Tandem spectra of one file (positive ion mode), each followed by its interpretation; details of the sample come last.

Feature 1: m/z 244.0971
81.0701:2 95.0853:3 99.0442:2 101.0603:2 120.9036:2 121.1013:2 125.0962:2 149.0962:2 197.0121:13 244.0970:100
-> Ion formula probably C14H14NO3+. This ion alone may not settle the call. tR 2.4 min.

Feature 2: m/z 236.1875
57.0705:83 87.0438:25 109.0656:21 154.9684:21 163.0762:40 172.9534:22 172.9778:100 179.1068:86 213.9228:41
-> Fragments with one fitting formula: 57.0705 C4H9+. No confident formula. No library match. tR 2.5 min.

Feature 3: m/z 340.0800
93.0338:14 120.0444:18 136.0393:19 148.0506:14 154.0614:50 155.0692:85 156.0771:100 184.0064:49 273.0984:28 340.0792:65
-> Fragments with one fitting formula: 93.0338 C6H5O+. No confident formula. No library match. tR 2.5 min.

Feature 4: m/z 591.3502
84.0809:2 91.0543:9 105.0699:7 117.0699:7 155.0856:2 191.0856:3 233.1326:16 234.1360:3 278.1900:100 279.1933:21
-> Fragments with one fitting formula: 117.0699 C9H9+, 105.0699 C8H9+, 91.0543 C7H7+. No confident formula. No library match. tR 2.9 min.

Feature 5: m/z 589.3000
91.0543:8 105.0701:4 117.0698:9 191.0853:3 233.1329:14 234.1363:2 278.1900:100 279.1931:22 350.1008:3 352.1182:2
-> Fragments with one fitting formula: 117.0698 C9H9+, 91.0543 C7H7+. No confident formula. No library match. tR 3.0 min.

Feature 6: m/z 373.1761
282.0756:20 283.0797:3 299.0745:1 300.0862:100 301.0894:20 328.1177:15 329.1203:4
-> Losses from the precursor: C2H7N to 328.1177. Candidate ion formulas, none certain: C20H25N2O5+ (score 0.27, explains 50%). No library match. tR 3.0 min.

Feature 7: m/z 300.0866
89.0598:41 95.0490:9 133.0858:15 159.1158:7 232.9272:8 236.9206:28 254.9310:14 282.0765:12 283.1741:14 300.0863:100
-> Ion formula probably C16H14NO5+. This spectrum alone may not be enough to confirm it. tR 3.0 min.

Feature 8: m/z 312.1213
84.9599:5 156.0114:10 156.0769:14 210.0920:5[C14H12NO+] 248.8990:17 266.0812:100[C16H12NO3+] 267.0843:19 284.0913:77[C16H14NO4+] 285.0961:18 312.1212:13[C18H18NO4+ (precursor)]
-> Ion C18H18NO4+, likely [M+H]+ of C18H17NO4; structure open. A better scan would help confirm this. Confidence 0.80. tR 3.1 min.

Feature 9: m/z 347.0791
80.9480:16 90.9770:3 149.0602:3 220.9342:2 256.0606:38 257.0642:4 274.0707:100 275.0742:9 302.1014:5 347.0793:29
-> Candidate ion formulas, none certain: C14H19O8S+ (score 0.08, explains 60%). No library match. tR 3.2 min.

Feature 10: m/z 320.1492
80.9480:10 137.8636:5 212.1071:24[C14H14NO+] 229.1095:20[C14H15NO2+•] 230.1172:24[C14H16NO2+] 258.1484:100[C16H20NO2+] 259.1521:21 276.1600:73[C16H22NO3+] 277.1624:20 292.1184:7[C15H18NO5+]
-> Ion formula probably C17H22NO5+. Confidence 0.76. tR 3.2 min.

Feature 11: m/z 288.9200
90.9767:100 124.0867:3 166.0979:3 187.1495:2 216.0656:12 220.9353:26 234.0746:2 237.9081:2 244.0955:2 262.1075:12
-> Likely inorganic or metal-containing ion. Confidence 0.80. tR 3.3 min.

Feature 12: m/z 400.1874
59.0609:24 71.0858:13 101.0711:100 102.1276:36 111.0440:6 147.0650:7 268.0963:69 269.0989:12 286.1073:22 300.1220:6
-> Candidate ion formulas, none certain: C21H26N3O5+ (score 0.51, explains 78%). The first would be C21H25N3O5 as [M+H]+. If C21H26N3O5+: fragment formulas: 300.1220 C17H18NO4+, 286.1073 C16H16NO4+, 268.0963 C16H14NO3+, 147.0650 C6H11O4+, 111.0440 C6H7O2+, 102.1276 C6H16N+, 101.0711 C4H9N2O+, 71.0858 C5H11+, 59.0609 C2H7N2+. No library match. tR 3.4 min.

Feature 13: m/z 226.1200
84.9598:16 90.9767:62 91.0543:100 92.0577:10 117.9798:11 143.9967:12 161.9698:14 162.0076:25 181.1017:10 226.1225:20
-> Ion formula probably C15H16NO+. Some main peaks are unassigned, so the spectrum may be mixed. tR 3.4 min.

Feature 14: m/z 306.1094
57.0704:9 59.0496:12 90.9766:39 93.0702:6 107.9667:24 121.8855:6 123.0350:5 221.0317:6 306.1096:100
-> Fragments with one fitting formula: 93.0702 C7H9+, 59.0496 C3H7O+, 57.0704 C4H9+. No confident formula. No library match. tR 3.5 min.

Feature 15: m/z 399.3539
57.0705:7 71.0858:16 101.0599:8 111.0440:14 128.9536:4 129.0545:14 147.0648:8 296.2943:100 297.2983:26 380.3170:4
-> Fragments with one fitting formula: 71.0858 C5H11+, 57.0705 C4H9+. No confident formula. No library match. tR 4.0 min.

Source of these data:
Organism or sample type: Homo sapiens
Mass spectrometer: Q Exactive
Study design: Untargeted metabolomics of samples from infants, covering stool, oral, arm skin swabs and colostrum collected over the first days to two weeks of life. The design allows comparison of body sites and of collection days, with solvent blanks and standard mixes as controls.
Extract: ethanol-water (9:1)
Method: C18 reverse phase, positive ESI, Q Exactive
Run type: standard
Keywords: SEED, untargeted metabolomics, fecal
